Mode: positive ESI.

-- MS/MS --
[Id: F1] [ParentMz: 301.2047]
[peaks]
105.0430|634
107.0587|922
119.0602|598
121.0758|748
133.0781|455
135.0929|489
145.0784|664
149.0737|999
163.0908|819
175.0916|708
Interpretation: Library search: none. Formula: undetermined. RT 408 s.

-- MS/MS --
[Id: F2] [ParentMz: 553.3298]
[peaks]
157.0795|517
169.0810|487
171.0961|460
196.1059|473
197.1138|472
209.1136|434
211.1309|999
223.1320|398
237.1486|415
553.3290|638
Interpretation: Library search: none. Formula: undetermined. RT 411 s.

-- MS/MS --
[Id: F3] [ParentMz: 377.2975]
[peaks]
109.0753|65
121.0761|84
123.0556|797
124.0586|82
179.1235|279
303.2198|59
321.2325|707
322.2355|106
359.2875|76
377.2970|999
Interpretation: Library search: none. Formula: undetermined. Fragments with one fitting formula: 123.0556 C6H7N2O+, 121.0761 C7H9N2+. RT 420 s.

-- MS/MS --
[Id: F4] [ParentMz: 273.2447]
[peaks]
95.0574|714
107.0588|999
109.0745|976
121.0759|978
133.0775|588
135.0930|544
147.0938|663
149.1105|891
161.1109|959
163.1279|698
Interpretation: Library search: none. Formula: undetermined. RT 444 s.

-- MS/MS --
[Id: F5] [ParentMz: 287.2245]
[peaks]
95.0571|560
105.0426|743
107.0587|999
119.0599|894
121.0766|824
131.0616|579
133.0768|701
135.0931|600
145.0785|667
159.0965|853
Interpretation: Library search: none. Formula: undetermined. Fragments with one fitting formula: 121.0766 C7H9N2+, 119.0599 C7H7N2+. RT 400 s.

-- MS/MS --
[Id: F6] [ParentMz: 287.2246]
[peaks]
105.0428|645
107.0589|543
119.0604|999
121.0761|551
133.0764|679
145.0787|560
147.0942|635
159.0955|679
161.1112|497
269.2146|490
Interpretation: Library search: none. Formula: undetermined. Neutral losses: H2O to 269.2146. Fragments with one fitting formula: 121.0761 C7H9N2+, 119.0604 C7H7N2+. RT 427 s.

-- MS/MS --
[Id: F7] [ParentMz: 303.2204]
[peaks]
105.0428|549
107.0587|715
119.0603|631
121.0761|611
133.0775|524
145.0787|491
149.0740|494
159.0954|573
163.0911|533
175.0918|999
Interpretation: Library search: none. Formula: undetermined. RT 402 s.

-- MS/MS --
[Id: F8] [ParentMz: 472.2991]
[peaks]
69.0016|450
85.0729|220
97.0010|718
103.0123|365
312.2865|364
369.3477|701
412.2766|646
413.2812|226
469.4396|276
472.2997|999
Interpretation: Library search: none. Formula: undetermined. Neutral losses: C2H4O2 to 412.2766. RT 430 s.

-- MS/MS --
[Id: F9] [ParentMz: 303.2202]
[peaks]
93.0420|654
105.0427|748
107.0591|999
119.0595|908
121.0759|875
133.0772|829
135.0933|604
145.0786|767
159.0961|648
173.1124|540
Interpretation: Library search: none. Formula: undetermined. RT 418 s.

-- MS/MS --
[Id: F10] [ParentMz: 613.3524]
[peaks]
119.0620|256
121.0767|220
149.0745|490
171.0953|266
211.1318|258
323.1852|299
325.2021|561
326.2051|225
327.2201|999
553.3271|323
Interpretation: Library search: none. Formula: undetermined. RT 413 s.

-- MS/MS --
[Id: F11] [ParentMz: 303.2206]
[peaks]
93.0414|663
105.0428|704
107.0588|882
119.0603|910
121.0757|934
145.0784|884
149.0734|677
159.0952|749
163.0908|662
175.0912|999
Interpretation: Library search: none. Formula: undetermined. RT 400 s.

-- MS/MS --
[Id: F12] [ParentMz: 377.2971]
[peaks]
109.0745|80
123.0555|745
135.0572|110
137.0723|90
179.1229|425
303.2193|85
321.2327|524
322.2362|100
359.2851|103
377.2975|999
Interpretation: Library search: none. Formula: undetermined. Neutral losses: H2O to 359.2851, C4H8 to 321.2327. Fragments with one fitting formula: 123.0555 C6H7N2O+. RT 421 s.

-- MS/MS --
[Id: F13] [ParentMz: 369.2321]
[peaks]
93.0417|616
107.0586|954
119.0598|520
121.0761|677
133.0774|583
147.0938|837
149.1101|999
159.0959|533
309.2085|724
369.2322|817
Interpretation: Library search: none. Formula: undetermined. Fragments with one fitting formula: 121.0761 C7H9N2+, 119.0598 C7H7N2+. RT 402 s.

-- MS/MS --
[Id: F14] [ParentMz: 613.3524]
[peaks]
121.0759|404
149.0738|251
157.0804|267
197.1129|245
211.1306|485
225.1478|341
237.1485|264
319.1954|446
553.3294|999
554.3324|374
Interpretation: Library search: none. Formula: undetermined. Neutral losses: C2H4O2 to 553.3294. Fragments with one fitting formula: 121.0759 C7H9N2+. RT 436 s.

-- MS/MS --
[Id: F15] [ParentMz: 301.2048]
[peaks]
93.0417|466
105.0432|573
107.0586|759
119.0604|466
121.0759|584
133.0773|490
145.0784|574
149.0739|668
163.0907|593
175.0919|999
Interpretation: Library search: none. Formula: undetermined. RT 406 s.

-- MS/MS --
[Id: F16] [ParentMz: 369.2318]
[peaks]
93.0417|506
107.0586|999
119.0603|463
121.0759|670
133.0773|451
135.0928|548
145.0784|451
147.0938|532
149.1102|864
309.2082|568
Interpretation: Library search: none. Formula: undetermined. Fragments with one fitting formula: 121.0759 C7H9N2+, 119.0603 C7H7N2+. RT 403 s.

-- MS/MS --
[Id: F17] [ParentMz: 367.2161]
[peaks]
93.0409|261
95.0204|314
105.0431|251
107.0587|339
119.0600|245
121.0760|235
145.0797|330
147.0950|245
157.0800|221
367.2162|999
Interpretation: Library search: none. Formula: undetermined. Fragments with one fitting formula: 121.0760 C7H9N2+, 119.0600 C7H7N2+. RT 407 s.

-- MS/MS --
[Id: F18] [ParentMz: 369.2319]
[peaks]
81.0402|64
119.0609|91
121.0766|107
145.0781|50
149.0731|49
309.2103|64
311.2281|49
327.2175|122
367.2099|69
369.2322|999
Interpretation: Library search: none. Formula: undetermined. Neutral losses: C2H4O2 to 309.2103. Fragments with one fitting formula: 121.0766 C7H9N2+, 119.0609 C7H7N2+. RT 421 s.

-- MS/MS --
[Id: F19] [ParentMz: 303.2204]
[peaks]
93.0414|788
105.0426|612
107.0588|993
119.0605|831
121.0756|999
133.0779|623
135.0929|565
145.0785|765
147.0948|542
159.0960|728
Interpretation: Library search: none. Formula: undetermined. RT 436 s.

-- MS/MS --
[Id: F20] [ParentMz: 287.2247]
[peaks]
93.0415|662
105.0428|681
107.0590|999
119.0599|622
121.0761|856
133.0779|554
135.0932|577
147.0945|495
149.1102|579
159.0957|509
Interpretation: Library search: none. Formula: undetermined. Fragments with one fitting formula: 121.0761 C7H9N2+. RT 438 s.

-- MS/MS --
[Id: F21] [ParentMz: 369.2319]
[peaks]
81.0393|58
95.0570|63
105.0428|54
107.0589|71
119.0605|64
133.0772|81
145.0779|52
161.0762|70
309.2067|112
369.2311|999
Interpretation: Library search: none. Formula: undetermined. Fragments with one fitting formula: 119.0605 C7H7N2+. RT 417 s.

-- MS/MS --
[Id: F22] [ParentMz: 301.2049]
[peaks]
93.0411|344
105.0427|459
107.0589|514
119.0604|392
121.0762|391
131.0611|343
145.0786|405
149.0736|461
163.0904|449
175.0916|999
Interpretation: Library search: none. Formula: undetermined. RT 405 s.

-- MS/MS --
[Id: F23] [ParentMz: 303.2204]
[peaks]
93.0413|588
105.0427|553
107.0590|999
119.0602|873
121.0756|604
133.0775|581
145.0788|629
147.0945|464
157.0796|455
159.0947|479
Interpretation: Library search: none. Formula: undetermined. RT 414 s.

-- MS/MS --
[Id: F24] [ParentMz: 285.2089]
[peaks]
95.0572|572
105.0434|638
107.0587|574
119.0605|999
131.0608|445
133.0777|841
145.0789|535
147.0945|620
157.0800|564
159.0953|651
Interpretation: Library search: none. Formula: undetermined. Fragments with one fitting formula: 131.0608 C8H7N2+, 119.0605 C7H7N2+. RT 424 s.

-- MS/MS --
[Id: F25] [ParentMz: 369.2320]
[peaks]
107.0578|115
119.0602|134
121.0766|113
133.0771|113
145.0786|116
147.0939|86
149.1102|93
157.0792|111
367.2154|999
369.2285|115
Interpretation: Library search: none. Formula: undetermined. Fragments with one fitting formula: 121.0766 C7H9N2+, 119.0602 C7H7N2+. RT 405 s.

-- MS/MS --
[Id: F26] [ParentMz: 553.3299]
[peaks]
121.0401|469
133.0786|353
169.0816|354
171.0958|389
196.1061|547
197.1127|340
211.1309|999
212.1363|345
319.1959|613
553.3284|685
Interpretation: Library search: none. Formula: undetermined. RT 422 s.

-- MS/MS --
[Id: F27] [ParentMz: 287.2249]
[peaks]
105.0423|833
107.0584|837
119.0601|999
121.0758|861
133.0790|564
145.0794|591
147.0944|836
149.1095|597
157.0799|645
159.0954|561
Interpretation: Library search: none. Formula: undetermined. RT 406 s.

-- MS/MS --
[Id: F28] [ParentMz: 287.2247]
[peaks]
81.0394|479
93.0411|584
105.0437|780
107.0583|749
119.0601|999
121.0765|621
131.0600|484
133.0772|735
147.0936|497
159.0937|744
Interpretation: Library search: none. Formula: undetermined. Fragments with one fitting formula: 121.0765 C7H9N2+. RT 417 s.

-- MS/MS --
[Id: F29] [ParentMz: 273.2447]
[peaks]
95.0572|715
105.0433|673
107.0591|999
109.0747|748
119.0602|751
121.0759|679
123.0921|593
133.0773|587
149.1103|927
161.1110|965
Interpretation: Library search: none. Formula: undetermined. RT 446 s.

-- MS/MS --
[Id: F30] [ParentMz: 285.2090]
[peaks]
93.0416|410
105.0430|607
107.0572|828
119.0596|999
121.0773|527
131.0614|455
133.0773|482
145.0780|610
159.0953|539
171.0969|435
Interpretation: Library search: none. Formula: undetermined. RT 423 s.

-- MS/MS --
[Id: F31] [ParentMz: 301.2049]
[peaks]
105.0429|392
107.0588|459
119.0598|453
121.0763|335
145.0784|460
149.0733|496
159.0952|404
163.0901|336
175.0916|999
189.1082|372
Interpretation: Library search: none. Formula: undetermined. RT 403 s.

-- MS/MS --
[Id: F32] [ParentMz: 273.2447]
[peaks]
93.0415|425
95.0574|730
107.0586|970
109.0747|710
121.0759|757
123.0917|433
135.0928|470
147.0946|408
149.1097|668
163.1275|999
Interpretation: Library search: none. Formula: undetermined. RT 442 s.

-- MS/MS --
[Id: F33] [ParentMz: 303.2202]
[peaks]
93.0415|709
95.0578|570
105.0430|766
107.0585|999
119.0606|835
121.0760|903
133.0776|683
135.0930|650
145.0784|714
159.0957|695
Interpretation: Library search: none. Formula: undetermined. Fragments with one fitting formula: 119.0606 C7H7N2+. RT 439 s.

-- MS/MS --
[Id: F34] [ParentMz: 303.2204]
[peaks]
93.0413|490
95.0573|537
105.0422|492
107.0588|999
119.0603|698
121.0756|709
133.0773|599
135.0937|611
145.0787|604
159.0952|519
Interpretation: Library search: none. Formula: undetermined. RT 413 s.

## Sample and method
Organism or sample type: Sarcophyton glaucum
MS platform: maXis
This injection: strain: S. glaucum clade F; latitude and longitude as deposited: 7.08 N, 134.26 E; extract: dichloromethane-methanol (1:1); method: C18 reverse phase, ESI positive, maXis; setting: Turtle Cove; material: soft coral crude extract
Data set: Sarcophyton coral samples from Palau
Tags: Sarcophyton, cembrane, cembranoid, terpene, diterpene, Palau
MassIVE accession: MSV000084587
